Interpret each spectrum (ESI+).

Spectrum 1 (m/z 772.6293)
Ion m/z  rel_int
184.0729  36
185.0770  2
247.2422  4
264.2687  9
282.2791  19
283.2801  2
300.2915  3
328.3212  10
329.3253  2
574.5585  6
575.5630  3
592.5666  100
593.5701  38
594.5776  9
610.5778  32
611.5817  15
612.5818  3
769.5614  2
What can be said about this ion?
Precursor loses C6H10O5 to 610.5778, C6H12O6 to 592.5666. No confident formula. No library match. tR 675 s.

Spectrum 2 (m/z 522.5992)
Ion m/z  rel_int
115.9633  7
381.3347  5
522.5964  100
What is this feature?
Tentative composition C36H76N+. This scan alone may not settle the call. tR 767 s.

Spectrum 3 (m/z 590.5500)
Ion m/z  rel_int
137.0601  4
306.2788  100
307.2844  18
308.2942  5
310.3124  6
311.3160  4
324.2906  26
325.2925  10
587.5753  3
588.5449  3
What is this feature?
Probably Cer 36:0;O2, C36H73NO3, as [M+Na]+. This ion alone may not settle the call. Estimated probability 0.74. tR 754 s.
Fragment ions: 306.2788 = C20H36NO+; 308.2942 = C20H38NO+; 324.2906 = C20H38NO2+

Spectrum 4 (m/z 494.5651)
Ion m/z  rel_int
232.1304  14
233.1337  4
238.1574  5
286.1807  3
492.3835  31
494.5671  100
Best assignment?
Tentative composition C34H72N+. This scan alone may not settle the call. tR 688 s.

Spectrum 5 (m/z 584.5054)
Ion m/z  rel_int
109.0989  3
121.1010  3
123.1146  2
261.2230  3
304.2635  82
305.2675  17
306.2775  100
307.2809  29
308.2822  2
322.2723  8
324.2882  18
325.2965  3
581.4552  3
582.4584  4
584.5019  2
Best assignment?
Likely formula C38H65NO3 ([M+H]+, ion C38H66NO3+). Estimated probability 0.84. tR 660 s.
Structure candidates for C38H65NO3 [M+H]+, most likely first: 11% CCC=CCC=CCC=CCCCCCCCC(=O)NCCOC(=O)CCCCCCCC=CCC=CCCCCC (in silico); 89% something else
Fragment ions: 304.2635 = C20H34NO+; 306.2775 = C20H36NO+; 322.2723 = C20H36NO2+; 324.2882 = C20H38NO2+; 584.5019 = C38H66NO3+ (precursor)

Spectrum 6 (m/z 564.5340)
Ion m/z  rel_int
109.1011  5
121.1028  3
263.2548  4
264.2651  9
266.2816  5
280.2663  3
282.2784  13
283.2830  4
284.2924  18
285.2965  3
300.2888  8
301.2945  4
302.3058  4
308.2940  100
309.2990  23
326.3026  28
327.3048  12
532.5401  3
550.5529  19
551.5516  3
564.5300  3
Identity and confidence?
Likely formula C36H69NO3 ([M+H]+, ion C36H70NO3+). Likely class: Fatty Acyls. Estimated probability 0.76. tR 747 s.
Structure candidates for C36H69NO3 [M+H]+, most likely first: 10% CCCCCCCCC=CCCCCCCCC(=O)OCCNC(=O)CCCCCCCCCCCCCCC (in silico); 9% CCCCCCCCC=CCCCCCCCC(=O)NCCOC(=O)CCCCCCCCCCCCCCC (in silico); 5% N-hexadecanoyl-N-(2-hydroxyethyl)octadec-9-enamide, CCCCCCCCC=CCCCCCCCC(=O)N(CCO)C(=O)CCCCCCCCCCCCCCC; 76% something else
Fragment ions: 109.1011 = C8H13+; 282.2784 = C18H36NO+; 284.2924 = C18H38NO+; 300.2888 = C18H38NO2+; 308.2940 = C20H38NO+; 326.3026 = C20H40NO2+; 564.5300 = C36H70NO3+ (precursor)

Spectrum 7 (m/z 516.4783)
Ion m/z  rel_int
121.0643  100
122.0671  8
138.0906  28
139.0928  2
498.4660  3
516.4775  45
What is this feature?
[M+H]+ of C34H61NO2; a weak lead is N-[2-(4-hydroxyphenyl)ethyl]hexacosanamide, CCCCCCCCCCCCCCCCCCCCCCCCCC(=O)NCCc1ccc(O)cc1 or something close to it. Estimated probability 0.57. tR 680 s.
Structure candidates for C34H61NO2 [M+H]+, most likely first: 57% N-[2-(4-hydroxyphenyl)ethyl]hexacosanamide, CCCCCCCCCCCCCCCCCCCCCCCCCC(=O)NCCc1ccc(O)cc1; 43% something else
Fragment ions: 121.0643 = C8H9O+; 138.0906 = C8H12NO+; 516.4775 = C34H62NO2+ (precursor)

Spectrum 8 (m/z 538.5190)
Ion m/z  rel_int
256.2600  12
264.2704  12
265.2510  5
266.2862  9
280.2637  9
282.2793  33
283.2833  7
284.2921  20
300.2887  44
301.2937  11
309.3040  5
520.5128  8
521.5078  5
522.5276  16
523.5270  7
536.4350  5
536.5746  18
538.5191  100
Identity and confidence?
Probably Cer 34:1;O2, C34H67NO3, as [M+H]+. tR 703 s.

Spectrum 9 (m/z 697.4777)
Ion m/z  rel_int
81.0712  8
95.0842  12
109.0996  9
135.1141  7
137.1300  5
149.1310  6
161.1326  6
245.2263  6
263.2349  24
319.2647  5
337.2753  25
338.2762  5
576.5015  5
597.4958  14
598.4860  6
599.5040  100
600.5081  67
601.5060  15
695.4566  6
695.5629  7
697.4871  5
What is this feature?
Composition C37H71NaO8P+; not identified further. This scan alone may not settle the call. tR 715 s.

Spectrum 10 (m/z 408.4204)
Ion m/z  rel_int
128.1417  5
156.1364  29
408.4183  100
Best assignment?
Composition C27H54NO+; not identified further. This scan alone may not settle the call. tR 660 s.

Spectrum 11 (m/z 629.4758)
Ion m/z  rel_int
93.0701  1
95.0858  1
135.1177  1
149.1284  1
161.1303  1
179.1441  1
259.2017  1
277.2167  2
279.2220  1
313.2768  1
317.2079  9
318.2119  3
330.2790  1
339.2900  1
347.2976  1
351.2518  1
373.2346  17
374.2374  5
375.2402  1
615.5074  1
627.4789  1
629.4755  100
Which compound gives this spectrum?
Tentative composition C37H66NaO6+. tR 651 s.
Fragment ions: 93.0701 = C7H9+; 95.0858 = C7H11+; 259.2017 = C16H28NaO+; 277.2167 = C18H29O2+; 317.2079 = C18H30NaO3+; 339.2900 = C21H39O3+; 351.2518 = C21H35O4+; 373.2346 = C21H34NaO4+; 629.4755 = C37H66NaO6+ (precursor)

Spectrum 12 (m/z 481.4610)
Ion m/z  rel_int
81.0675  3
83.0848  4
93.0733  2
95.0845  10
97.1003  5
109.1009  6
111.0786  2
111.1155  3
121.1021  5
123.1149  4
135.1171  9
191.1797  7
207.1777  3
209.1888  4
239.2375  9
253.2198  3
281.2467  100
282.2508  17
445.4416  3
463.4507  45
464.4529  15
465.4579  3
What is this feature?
[M+H]+ of C31H60O3; a weak lead is 25-hydroxyhentriacontane-14,16-dione, CCCCCCCCCCCCCC(=O)CC(=O)CCCCCCCCC(O)CCCCCC or something close to it. Estimated probability 0.50. tR 704 s.
Fragment ions: 83.0848 = C6H11+; 95.0845 = C7H11+; 97.1003 = C7H13+; 109.1009 = C8H13+; 135.1171 = C10H15+; 191.1797 = C14H23+; 239.2375 = C16H31O+; 281.2467 = C18H33O2+; 463.4507 = C31H59O2+ (H2O lost)

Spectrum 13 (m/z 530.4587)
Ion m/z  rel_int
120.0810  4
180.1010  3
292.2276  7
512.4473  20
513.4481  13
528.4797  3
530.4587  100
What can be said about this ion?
Precursor loses H2O to 512.4473. Fragments with one fitting formula: 120.0810 C8H10N+. Commonly read as 120.0810 (phenylalanine immonium), though other structures fit. No confident formula. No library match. tR 684 s.

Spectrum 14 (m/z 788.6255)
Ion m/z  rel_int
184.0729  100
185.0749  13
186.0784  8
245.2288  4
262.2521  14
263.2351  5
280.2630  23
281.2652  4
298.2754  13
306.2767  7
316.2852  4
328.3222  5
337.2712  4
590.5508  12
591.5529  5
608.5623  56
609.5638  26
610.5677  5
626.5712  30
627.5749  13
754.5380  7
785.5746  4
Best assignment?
Precursor loses C6H10O5 to 626.5712, C6H12O6 to 608.5623. No confident formula. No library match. tR 646 s.

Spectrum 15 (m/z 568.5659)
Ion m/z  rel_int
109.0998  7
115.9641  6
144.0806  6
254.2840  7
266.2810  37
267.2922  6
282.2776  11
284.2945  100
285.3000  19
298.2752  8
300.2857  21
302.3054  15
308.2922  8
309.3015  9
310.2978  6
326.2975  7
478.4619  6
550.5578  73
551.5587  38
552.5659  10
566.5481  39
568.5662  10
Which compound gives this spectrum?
Probably Cer 36:0;O2, C36H73NO3, as [M+H]+. tR 750 s.

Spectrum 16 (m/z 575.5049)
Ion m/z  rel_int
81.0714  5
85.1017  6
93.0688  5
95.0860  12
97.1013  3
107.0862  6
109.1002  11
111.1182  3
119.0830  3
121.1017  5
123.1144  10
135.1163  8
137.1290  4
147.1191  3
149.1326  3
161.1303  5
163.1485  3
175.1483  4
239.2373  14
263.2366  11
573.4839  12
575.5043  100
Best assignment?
Tentative composition C37H67O4+. Estimated probability 0.56. tR 791 s.
Fragment ions: 85.1017 = C6H13+; 93.0688 = C7H9+; 95.0860 = C7H11+; 97.1013 = C7H13+; 107.0862 = C8H11+; 109.1002 = C8H13+; 121.1017 = C9H13+; 135.1163 = C10H15+; 149.1326 = C11H17+; 163.1485 = C12H19+; 175.1483 = C13H19+; 239.2373 = C16H31O+; 263.2366 = C18H31O+; 575.5043 = C37H67O4+ (precursor)

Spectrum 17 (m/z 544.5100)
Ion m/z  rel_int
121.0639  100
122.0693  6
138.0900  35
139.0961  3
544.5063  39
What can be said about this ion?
[M+H]+ of C36H65NO2; a weak lead is N-[2-(4-hydroxyphenyl)ethyl]octacosanamide, CCCCCCCCCCCCCCCCCCCCCCCCCCCC(=O)NCCc1ccc(O)cc1 or something close to it. Estimated probability 0.56. tR 723 s.
Structure candidates for C36H65NO2 [M+H]+, most likely first: 56% N-[2-(4-hydroxyphenyl)ethyl]octacosanamide, CCCCCCCCCCCCCCCCCCCCCCCCCCCC(=O)NCCc1ccc(O)cc1; 44% something else
Fragment ions: 121.0639 = C8H9O+; 138.0900 = C8H12NO+; 544.5063 = C36H66NO2+ (precursor)

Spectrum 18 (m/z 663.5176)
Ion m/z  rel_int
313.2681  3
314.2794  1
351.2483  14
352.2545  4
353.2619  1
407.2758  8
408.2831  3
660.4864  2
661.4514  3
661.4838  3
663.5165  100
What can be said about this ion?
Likely formula C38H72O7 ([M+Na]+, ion C38H72NaO7+). Estimated probability 0.83. tR 653 s.
Structure candidates for C38H72O7 [M+Na]+, most likely first: 7% CCCCCCCCCCCCCCCC(=O)OCC(CO)OC(=O)CCCCCCCC(=O)OCCCCCCCCCC (in silico); 4% CCCCCCCCCCCCCCCC(=O)OCC(CO)OC(=O)CCCCCCCCCCCCCCCC(=O)OCC (in silico); 89% something else
Fragment ions: 351.2483 = C19H36NaO4+; 407.2758 = C22H40NaO5+; 663.5165 = C38H72NaO7+ (precursor)

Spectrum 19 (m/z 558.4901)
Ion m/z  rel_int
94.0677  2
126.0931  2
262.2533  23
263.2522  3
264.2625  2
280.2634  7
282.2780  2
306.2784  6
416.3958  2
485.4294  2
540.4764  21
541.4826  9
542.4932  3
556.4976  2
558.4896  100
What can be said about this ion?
A weak lead: Cer 36:5;O2, C36H63NO3, [M+H]+. Estimated probability 0.58. tR 714 s.
Fragment ions: 262.2533 = C18H32N+; 280.2634 = C18H34NO+; 282.2780 = C18H36NO+; 306.2784 = C20H36NO+; 540.4764 = C36H62NO2+ (H2O lost); 558.4896 = C36H64NO3+ (precursor)

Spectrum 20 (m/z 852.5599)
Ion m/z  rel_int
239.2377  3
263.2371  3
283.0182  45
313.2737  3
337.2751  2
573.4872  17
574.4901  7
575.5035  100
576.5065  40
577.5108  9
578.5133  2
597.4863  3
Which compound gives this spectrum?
Tentative composition C43H83NO13P+. Estimated probability 0.54. tR 791 s.
Fragment ions: 573.4872 = C37H65O4+; 575.5035 = C37H67O4+

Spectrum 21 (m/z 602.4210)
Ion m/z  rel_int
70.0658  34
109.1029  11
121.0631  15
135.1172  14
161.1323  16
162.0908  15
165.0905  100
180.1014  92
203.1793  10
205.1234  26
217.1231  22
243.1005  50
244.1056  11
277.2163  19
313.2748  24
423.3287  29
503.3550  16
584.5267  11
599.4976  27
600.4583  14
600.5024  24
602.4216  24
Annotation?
Fragments with one fitting formula: 161.1323 C12H17+, 135.1172 C10H15+, 70.0658 C4H8N+. Commonly read as 70.0658 (proline immonium), though other structures fit. No confident formula. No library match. tR 651 s.

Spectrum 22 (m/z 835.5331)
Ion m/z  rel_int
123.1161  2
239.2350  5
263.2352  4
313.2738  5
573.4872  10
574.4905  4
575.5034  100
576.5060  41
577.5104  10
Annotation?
A weak lead: PI 34:2, C43H79O13P, [M+H]+. Estimated probability 0.64. tR 788 s.
Fragment ions: 239.2350 = C16H31O+; 313.2738 = C19H37O3+; 573.4872 = C37H65O4+; 575.5034 = C37H67O4+

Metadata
Source given for the study: food metagenome
Mass spectrometer: maXis
Study design: A broad survey of food and beverage samples (plant, animal, fungal, complex foods and drinks) profiled by untargeted LC-MS/MS after a standard ethanol extraction. The design is a reference catalogue of many food types rather than a controlled intervention.
Setting: solid material, frozen
Method: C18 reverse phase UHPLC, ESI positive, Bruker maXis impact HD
Food category: food_source_plant
Material: Grain_mixture_only_brewing
Extract: ethanol-water (19:1)
Project: GFOP - Food - Beverage - Data set 1
